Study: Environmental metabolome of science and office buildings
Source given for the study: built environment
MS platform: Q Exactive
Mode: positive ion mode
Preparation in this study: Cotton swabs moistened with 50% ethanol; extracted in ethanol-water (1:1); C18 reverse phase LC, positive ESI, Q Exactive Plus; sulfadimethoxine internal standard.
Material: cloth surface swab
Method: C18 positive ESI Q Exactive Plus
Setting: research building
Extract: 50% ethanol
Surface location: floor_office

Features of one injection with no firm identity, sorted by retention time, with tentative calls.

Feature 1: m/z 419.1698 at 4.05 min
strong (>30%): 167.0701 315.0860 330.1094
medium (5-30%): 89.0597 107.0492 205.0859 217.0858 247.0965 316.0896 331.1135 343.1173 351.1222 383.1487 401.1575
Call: Likely syringaresinol, COc1cc(C2OCC3C(c4cc(OC)c(O)c(OC)c4)OCC23)cc(OC)c1O or a close isomer (C22H26O8, [M+H]+). (p = 0.80).
Chance of each structure for C22H26O8 [M+H]+: syringaresinol, COc1cc(C2OCC3C(c4cc(OC)c(O)c(OC)c4)OCC23)cc(OC)c1O 0.33 | something else 0.67
Peak formulas, by exact mass: 383.1487 C22H23O6+ (2 H2O lost) | 351.1222 C21H19O5+ (CH8O3 lost) | 343.1173 C19H19O6+ (C3H8O2 lost) | 330.1094 C18H18O6+• | 315.0860 C17H15O6+ | 247.0965 C14H15O4+ | 217.0858 C13H13O3+ | 205.0859 C12H13O3+ | 167.0701 C9H11O3+ | 107.0492 C7H7O+ | 89.0597 C4H9O2+

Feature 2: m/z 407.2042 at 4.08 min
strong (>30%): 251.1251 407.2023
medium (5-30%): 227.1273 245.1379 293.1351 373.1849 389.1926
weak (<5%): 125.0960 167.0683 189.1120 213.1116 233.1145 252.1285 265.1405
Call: Ion C20H32NaO7+, likely [M+Na]+ of C20H32O7; structure open. (p = 0.80).
Peak formulas, by exact mass: 407.2023 C20H32NaO7+ (precursor) | 389.1926 C20H30NaO6+ (H2O lost) | 293.1351 C14H22NaO5+ | 265.1405 C13H22NaO4+ | 251.1251 C12H20NaO4+ | 245.1379 C12H21O5+ | 233.1145 C12H18NaO3+ | 227.1273 C12H19O4+ | 213.1116 C11H17O4+ | 189.1120 C9H17O4+ | 167.0683 C7H12NaO3+ | 125.0960 C8H13O+

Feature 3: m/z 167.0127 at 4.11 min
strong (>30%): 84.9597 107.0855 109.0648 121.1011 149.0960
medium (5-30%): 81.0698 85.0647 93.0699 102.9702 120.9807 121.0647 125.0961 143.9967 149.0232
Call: Likely inorganic or metal-containing ion. This scan alone may not settle the call. (p = 0.78)

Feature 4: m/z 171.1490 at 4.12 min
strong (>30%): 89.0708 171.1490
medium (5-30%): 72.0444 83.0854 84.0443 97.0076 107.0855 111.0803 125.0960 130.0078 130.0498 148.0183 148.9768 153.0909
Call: Ion C9H19N2O+, likely [M+H]+ of C9H18N2O; structure open. (p = 0.88).
Peak formulas, by exact mass: 171.1490 C9H19N2O+ (precursor) | 125.0960 C8H13O+ (CH6N2 lost) | 111.0803 C7H11O+ (C2H8N2 lost) | 107.0855 C8H11+ (CH8N2O lost) | 89.0708 C3H9N2O+ (C6H10 lost) | 84.0443 C4H6NO+ (C5H13N lost) | 83.0854 C6H11+ (C3H8N2O lost) | 72.0444 C3H6NO+ (C6H13N lost)

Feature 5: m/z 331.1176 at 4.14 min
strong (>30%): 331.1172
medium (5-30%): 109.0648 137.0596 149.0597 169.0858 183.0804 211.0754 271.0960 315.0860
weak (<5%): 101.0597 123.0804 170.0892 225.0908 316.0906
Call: Tentative composition C18H19O6+. (p = 0.83).
Chance of each structure for C18H18O6 [M+H]+: COc1c2c(c(C=O)c3c(COC(C)=O)coc13)C(C)C(O)C=C2 0.14 | something else 0.86
Peak formulas, by exact mass: 331.1172 C18H19O6+ (precursor) | 315.0860 C17H15O6+ (CH4 lost) | 271.0960 C16H15O4+ (C2H4O2 lost) | 225.0908 C15H13O2+ | 211.0754 C14H11O2+ | 183.0804 C13H11O+ | 169.0858 C9H13O3+ | 149.0597 C9H9O2+ | 137.0596 C8H9O2+ | 123.0804 C8H11O+ | 109.0648 C7H9O+ | 101.0597 C5H9O2+

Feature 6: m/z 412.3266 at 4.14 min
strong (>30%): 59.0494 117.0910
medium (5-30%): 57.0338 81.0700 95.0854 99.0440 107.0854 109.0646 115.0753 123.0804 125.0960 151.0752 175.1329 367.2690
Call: Ion C20H46NO7+, likely [M+NH4]+ of C20H42O7; structure open. (p = 0.80).
Chance of each structure for C20H42O7 [M+NH4]+: CCOC(C)COC(C)COC(C)COC(C)COC(C)COC(C)CO 0.09 | CCOCC(C)OCC(C)OCC(C)OCC(C)OCC(C)OCC(C)O 0.04 | something else 0.87
Peak formulas, by exact mass: 367.2690 C18H39O7+ (C2H7N lost) | 175.1329 C9H19O3+ | 151.0752 C9H11O2+ | 125.0960 C8H13O+ | 123.0804 C8H11O+ | 117.0910 C6H13O2+ | 115.0753 C6H11O2+ | 109.0646 C7H9O+ | 107.0854 C8H11+ | 99.0440 C5H7O2+ | 95.0854 C7H11+ | 81.0700 C6H9+ | 59.0494 C3H7O+ | 57.0338 C3H5O+

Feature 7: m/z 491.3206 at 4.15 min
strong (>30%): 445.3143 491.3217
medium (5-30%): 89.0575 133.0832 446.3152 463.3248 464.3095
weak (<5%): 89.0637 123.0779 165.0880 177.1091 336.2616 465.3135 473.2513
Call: Ion C24H44N4NaO5+, likely [M+Na]+ of C24H44N4O5; structure open. Another ion of the same compound would help confirm this. (p = 0.77).
Peak formulas, by exact mass: 491.3217 C24H44N4NaO5+ (precursor) | 464.3095 C23H43N3NaO5+ (HCN lost) | 463.3248 C23H44N4NaO4+ (CO lost) | 445.3143 C23H42N4NaO3+ (CH2O2 lost) | 336.2616 C17H35N3NaO2+ | 165.0880 C8H14NaO2+ | 123.0779 C6H12NaO+

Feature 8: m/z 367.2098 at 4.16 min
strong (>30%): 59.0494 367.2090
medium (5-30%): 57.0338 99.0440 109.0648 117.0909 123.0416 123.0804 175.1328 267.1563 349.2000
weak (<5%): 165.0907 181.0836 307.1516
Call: Tentative composition C18H32NaO6+. This scan alone may not settle the call. (p = 0.76).
Peak formulas, by exact mass: 367.2090 C18H32NaO6+ (precursor) | 307.1516 C15H24NaO5+ (C3H8O lost) | 267.1563 C13H24NaO4+ | 181.0836 C8H14NaO3+ | 175.1328 C9H19O3+ | 165.0907 C10H13O2+ | 123.0804 C8H11O+ | 123.0416 C5H8NaO2+ | 117.0909 C6H13O2+ | 109.0648 C7H9O+ | 99.0440 C5H7O2+ | 59.0494 C3H7O+ | 57.0338 C3H5O+

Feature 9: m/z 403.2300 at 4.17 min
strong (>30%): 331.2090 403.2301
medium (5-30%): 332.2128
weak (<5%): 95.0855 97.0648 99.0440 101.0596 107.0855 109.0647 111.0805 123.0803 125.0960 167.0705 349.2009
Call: Ion C18H36NaO8+, likely [M+Na]+ of C18H36O8; structure open. (p = 0.87).
Chance of each structure for C18H36O8 [M+Na]+: CCC(C)COCCOCCOCCOCCOCCOCCC(=O)O 0.30 | CCCCCOCCOCCOCCOCCOCCOCCC(=O)O 0.30 | something else 0.40
Peak formulas, by exact mass: 403.2301 C18H36NaO8+ (precursor) | 331.2090 C15H32NaO6+ (C3H4O2 lost) | 123.0803 C8H11O+ | 99.0440 C5H7O2+ | 95.0855 C7H11+

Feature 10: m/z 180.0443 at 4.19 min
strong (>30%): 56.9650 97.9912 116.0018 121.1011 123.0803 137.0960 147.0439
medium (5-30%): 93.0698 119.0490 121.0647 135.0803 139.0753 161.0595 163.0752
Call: Unassigned.

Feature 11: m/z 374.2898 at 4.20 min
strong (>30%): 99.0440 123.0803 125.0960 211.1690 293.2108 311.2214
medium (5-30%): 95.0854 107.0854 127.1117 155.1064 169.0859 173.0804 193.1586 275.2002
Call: Ion C20H40NO5+, likely [M+NH4]+ of C20H36O5; structure open. This scan alone may not settle the call. (p = 0.79).
Peak formulas, by exact mass: 311.2214 C18H31O4+ (C2H9NO lost) | 293.2108 C18H29O3+ (C2H11NO2 lost) | 275.2002 C18H27O2+ (C2H13NO3 lost) | 211.1690 C13H23O2+ | 193.1586 C13H21O+ | 173.0804 C8H13O4+ | 169.0859 C9H13O3+ | 155.1064 C9H15O2+ | 127.1117 C8H15O+ | 125.0960 C8H13O+ | 123.0803 C8H11O+ | 107.0854 C8H11+ | 99.0440 C5H7O2+ | 95.0854 C7H11+

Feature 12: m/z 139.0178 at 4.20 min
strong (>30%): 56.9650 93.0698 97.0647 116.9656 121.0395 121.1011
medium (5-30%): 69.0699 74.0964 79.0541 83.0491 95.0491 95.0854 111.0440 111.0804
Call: Unassigned.

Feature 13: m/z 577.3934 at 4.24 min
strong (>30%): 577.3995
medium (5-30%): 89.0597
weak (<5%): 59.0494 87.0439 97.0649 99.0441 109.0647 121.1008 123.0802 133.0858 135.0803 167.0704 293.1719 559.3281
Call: Tentative formulas, best first: C30H57O10+ 0.52. If right, neutral C30H56O10, [M+H]+. If C30H57O10+: peaks explained: 167.0704 C9H11O3+, 135.0803 C9H11O+, 133.0858 C6H13O3+, 123.0802 C8H11O+, 121.1008 C9H13+, 109.0647 C7H9O+, 99.0441 C5H7O2+, 97.0649 C6H9O+, 89.0597 C4H9O2+, 87.0439 C4H7O2+, 59.0494 C3H7O+.

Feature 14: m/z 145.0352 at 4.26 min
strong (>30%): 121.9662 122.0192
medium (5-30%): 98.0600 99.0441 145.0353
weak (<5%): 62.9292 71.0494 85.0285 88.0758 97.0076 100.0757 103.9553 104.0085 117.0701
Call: Fragments with one fitting formula: 99.0441 C5H7O2+.

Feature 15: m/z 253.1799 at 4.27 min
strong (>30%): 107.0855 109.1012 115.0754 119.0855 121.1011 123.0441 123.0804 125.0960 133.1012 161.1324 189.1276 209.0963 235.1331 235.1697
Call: Ion C15H25O3+, likely [M+H]+ of C15H24O3; structure open. (p = 0.85).
Peak formulas, by exact mass: 235.1697 C15H23O2+ (H2O lost) | 189.1276 C13H17O+ (C2H8O2 lost) | 161.1324 C12H17+ (C3H8O3 lost) | 133.1012 C10H13+ | 125.0960 C8H13O+ | 123.0804 C8H11O+ | 123.0441 C7H7O2+ | 121.1011 C9H13+ | 119.0855 C9H11+ | 115.0754 C6H11O2+ | 109.1012 C8H13+ | 107.0855 C8H11+

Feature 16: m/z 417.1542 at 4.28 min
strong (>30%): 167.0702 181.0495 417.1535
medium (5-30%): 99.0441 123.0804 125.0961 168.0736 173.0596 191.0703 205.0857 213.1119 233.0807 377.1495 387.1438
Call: [M+H-H2O]+ of C22H26O9; best candidate, uncertain: Ciwujiatone, COc1cc(C(=O)C2COC(c3cc(OC)c(O)c(OC)c3)C2CO)cc(OC)c1O. Likely class: Furanoid lignans. (p = 0.55).
Chance of each structure for C22H26O9 [M+H-H2O]+: Ciwujiatone, COc1cc(C(=O)C2COC(c3cc(OC)c(O)c(OC)c3)C2CO)cc(OC)c1O 0.55 | COc1cc(C2OCC3C2COC3(O)c2cc(OC)c(O)c(OC)c2)cc(OC)c1O (in silico) 0.03 | something else 0.42
Peak formulas, by exact mass: 417.1535 C22H25O8+ (precursor) | 387.1438 C21H23O7+ (CH2O lost) | 233.0807 C13H13O4+ | 213.1119 C11H17O4+ | 205.0857 C12H13O3+ | 191.0703 C11H11O3+ | 181.0495 C9H9O4+ | 173.0596 C11H9O2+ | 167.0702 C9H11O3+ | 125.0961 C8H13O+ | 123.0804 C8H11O+ | 99.0441 C5H7O2+

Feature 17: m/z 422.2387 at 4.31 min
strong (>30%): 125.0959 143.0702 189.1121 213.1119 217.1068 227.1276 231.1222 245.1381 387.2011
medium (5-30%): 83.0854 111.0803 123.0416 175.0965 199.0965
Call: Tentative composition C19H36NO9+.
Peak formulas, by exact mass: 387.2011 C19H31O8+ (H2O + NH3 lost) | 245.1381 C12H21O5+ | 231.1222 C11H19O5+ | 227.1276 C12H19O4+ | 217.1068 C10H17O5+ | 213.1119 C11H17O4+ | 199.0965 C10H15O4+ | 189.1121 C9H17O4+ | 175.0965 C8H15O4+ | 143.0702 C7H11O3+ | 125.0959 C8H13O+ | 111.0803 C7H11O+ | 83.0854 C6H11+

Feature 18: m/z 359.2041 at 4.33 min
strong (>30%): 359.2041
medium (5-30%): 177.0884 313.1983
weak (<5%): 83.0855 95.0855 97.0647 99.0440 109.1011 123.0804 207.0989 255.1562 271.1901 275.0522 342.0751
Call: Neutral losses: CH2O2 to 313.1983. Fragments with one fitting formula: 123.0804 C8H11O+, 109.1011 C8H13+, 99.0440 C5H7O2+, 97.0647 C6H9O+, 95.0855 C7H11+, 83.0855 C6H11+.

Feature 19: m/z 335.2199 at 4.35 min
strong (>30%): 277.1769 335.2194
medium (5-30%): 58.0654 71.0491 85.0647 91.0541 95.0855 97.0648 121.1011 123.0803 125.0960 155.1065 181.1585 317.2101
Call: Tentative composition C18H32NaO4+. This spectrum alone may not be enough to confirm it. (p = 0.55).
Peak formulas, by exact mass: 335.2194 C18H32NaO4+ (precursor) | 277.1769 C15H26NaO3+ (C3H6O lost) | 181.1585 C12H21O+ | 155.1065 C9H15O2+ | 125.0960 C8H13O+ | 123.0803 C8H11O+ | 121.1011 C9H13+ | 97.0648 C6H9O+ | 95.0855 C7H11+ | 91.0541 C7H7+ | 85.0647 C5H9O+ | 71.0491 C4H7O+

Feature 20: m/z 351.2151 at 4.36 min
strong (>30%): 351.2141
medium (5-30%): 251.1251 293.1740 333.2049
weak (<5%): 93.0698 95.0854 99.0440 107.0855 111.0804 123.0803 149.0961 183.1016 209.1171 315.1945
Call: Neutral losses: H2O to 333.2049, 2 H2O to 315.1945. Fragments with one fitting formula: 149.0961 C10H13O+, 123.0803 C8H11O+, 111.0804 C7H11O+, 107.0855 C8H11+, 99.0440 C5H7O2+, 95.0854 C7H11+, 93.0698 C7H9+.

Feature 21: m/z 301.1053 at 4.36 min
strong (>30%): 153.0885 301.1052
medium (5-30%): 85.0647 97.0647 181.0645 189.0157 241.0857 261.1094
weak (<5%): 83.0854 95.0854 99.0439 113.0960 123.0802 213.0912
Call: Ion C15H18NaO5+, likely [M+Na]+ of C15H18O5; structure open. Another ion of the same compound would help confirm this. (p = 0.78).
Peak formulas, by exact mass: 301.1052 C15H18NaO5+ (precursor) | 241.0857 C15H13O3+ (H5NaO2 lost) | 213.0912 C14H13O2+ (CH5NaO3 lost) | 189.0157 C8H6NaO4+ | 181.0645 C13H9O+ | 153.0885 C7H14NaO2+ | 123.0802 C8H11O+ | 113.0960 C7H13O+ | 99.0439 C5H7O2+ | 97.0647 C6H9O+ | 95.0854 C7H11+ | 85.0647 C5H9O+ | 83.0854 C6H11+

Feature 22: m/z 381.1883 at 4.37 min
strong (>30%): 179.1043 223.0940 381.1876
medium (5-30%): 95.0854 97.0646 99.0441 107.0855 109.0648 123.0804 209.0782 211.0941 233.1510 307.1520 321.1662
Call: Tentative composition C18H30NaO7+. Another ion of the same compound would help confirm this. (p = 0.77).
Peak formulas, by exact mass: 381.1876 C18H30NaO7+ (precursor) | 321.1662 C16H26NaO5+ (C2H4O2 lost) | 307.1520 C15H24NaO5+ (C3H6O2 lost) | 233.1510 C13H22NaO2+ | 223.0940 C10H16NaO4+ | 211.0941 C9H16NaO4+ | 209.0782 C9H14NaO4+ | 179.1043 C9H16NaO2+ | 123.0804 C8H11O+ | 109.0648 C7H9O+ | 107.0855 C8H11+ | 99.0441 C5H7O2+ | 97.0646 C6H9O+ | 95.0854 C7H11+

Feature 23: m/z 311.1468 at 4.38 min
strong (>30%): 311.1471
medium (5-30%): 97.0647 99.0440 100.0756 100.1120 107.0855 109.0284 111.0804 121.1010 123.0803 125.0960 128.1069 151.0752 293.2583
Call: Ion formula C14H24NaO6+; adduct and structure open. Another ion of the same compound would help confirm this. (p = 0.97).
Peak formulas, by exact mass: 311.1471 C14H24NaO6+ (precursor) | 151.0752 C9H11O2+ | 125.0960 C8H13O+ | 123.0803 C8H11O+ | 121.1010 C9H13+ | 111.0804 C7H11O+ | 109.0284 C6H5O2+ | 107.0855 C8H11+ | 99.0440 C5H7O2+ | 97.0647 C6H9O+

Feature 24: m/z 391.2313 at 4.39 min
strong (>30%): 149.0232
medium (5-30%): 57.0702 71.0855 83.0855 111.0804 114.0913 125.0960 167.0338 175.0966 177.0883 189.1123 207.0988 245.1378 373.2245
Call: Tentative composition C19H35O8+.
Peak formulas, by exact mass: 245.1378 C12H21O5+ | 189.1123 C9H17O4+ | 175.0966 C8H15O4+ | 167.0338 C8H7O4+ | 149.0232 C8H5O3+ | 125.0960 C8H13O+ | 111.0804 C7H11O+ | 83.0855 C6H11+ | 71.0855 C5H11+ | 57.0702 C4H9+

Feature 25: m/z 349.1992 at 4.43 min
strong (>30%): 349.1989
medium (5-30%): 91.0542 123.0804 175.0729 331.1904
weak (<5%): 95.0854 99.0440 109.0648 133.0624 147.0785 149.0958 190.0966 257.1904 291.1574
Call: Tentative composition C20H29O5+. This scan alone may not settle the call. (p = 0.69).
Peak formulas, by exact mass: 349.1989 C20H29O5+ (precursor) | 331.1904 C20H27O4+ (H2O lost) | 257.1904 C18H25O+ (C2H4O4 lost) | 149.0958 C10H13O+ | 123.0804 C8H11O+ | 109.0648 C7H9O+ | 99.0440 C5H7O2+ | 95.0854 C7H11+ | 91.0542 C7H7+

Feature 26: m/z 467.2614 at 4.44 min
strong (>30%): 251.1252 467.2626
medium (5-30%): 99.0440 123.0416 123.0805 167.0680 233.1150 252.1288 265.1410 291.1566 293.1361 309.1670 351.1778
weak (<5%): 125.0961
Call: Tentative composition C23H40NaO8+. This scan alone may not settle the call. (p = 0.74).
Peak formulas, by exact mass: 467.2626 C23H40NaO8+ (precursor) | 351.1778 C17H28NaO6+ | 309.1670 C15H26NaO5+ | 293.1361 C14H22NaO5+ | 291.1566 C15H24NaO4+ | 265.1410 C13H22NaO4+ | 251.1252 C12H20NaO4+ | 233.1150 C12H18NaO3+ | 167.0680 C7H12NaO3+ | 125.0961 C8H13O+ | 123.0805 C8H11O+ | 123.0416 C5H8NaO2+ | 99.0440 C5H7O2+

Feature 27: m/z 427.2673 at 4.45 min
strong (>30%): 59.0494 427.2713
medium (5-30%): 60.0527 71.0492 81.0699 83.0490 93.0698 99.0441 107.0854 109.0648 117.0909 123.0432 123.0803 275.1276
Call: Tentative formulas, best first: C23H39O7+ 0.13. Fragments with one fitting formula: 123.0803 C8H11O+, 117.0909 C6H13O2+, 109.0648 C7H9O+, 107.0854 C8H11+, 99.0441 C5H7O2+, 93.0698 C7H9+, 83.0490 C5H7O+, 81.0699 C6H9+, 71.0492 C4H7O+, 59.0494 C3H7O+.

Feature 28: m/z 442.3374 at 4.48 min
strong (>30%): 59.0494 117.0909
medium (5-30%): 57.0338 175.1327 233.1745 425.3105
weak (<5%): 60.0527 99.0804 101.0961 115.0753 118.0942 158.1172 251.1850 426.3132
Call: Likely PPG (7), CC(O)COC(C)COC(C)COC(C)COC(C)COC(C)COC(C)CO (C21H44O8, [M+NH4]+). (p = 0.86).
Chance of each structure for C21H44O8 [M+NH4]+: PPG (7), CC(O)COC(C)COC(C)COC(C)COC(C)COC(C)COC(C)CO 0.86 | CC(O)COCC(C)OCC(C)OCC(C)OCC(C)OCC(C)OCC(C)O 0.03 | something else 0.11
Peak formulas, by exact mass: 425.3105 C21H45O8+ (NH3 lost) | 233.1745 C12H25O4+ | 175.1327 C9H19O3+ | 117.0909 C6H13O2+ | 59.0494 C3H7O+ | 57.0338 C3H5O+

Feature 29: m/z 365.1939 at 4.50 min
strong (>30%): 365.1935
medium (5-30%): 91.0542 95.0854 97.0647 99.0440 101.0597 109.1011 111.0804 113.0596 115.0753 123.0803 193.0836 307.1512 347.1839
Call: Tentative composition C18H30NaO6+. This scan alone may not settle the call. (p = 0.67).
Peak formulas, by exact mass: 365.1935 C18H30NaO6+ (precursor) | 347.1839 C18H28NaO5+ (H2O lost) | 307.1512 C15H24NaO5+ (C3H6O lost) | 193.0836 C9H14NaO3+ | 123.0803 C8H11O+ | 115.0753 C6H11O2+ | 113.0596 C6H9O2+ | 111.0804 C7H11O+ | 109.1011 C8H13+ | 101.0597 C5H9O2+ | 99.0440 C5H7O2+ | 97.0647 C6H9O+ | 95.0854 C7H11+ | 91.0542 C7H7+
